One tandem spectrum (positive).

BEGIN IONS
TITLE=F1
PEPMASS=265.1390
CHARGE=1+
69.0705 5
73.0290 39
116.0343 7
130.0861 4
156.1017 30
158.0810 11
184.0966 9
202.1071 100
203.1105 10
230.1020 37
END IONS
Ion formula probably C10H21N2O6+. Likely class: Carboxylic acids and derivatives. (p = 0.89). RT 2.0 min.
Peak assignments: 69.0705 C5H9+ loss of C5H12N2O6; 73.0290 C3H5O2+ loss of C7H16N2O4; 116.0343 C4H6NO3+ loss of C6H15NO3; 130.0861 C6H12NO2+ loss of C4H9NO4; 156.1017 C8H14NO2+ loss of C2H7NO4; 158.0810 C7H12NO3+ loss of C3H9NO3; 184.0966 C9H14NO3+ loss of CH7NO3; 202.1071 C9H16NO4+ loss of CH5NO2; 230.1020 C10H16NO5+ loss of H2O + NH3

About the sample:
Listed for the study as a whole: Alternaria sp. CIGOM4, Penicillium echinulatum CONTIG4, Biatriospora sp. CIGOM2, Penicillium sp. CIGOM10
Instrument: Q Exactive Plus
Material: fungal solid rice culture extract
Extract: methanol-chloroform 1:1, defatted with hexane
Project: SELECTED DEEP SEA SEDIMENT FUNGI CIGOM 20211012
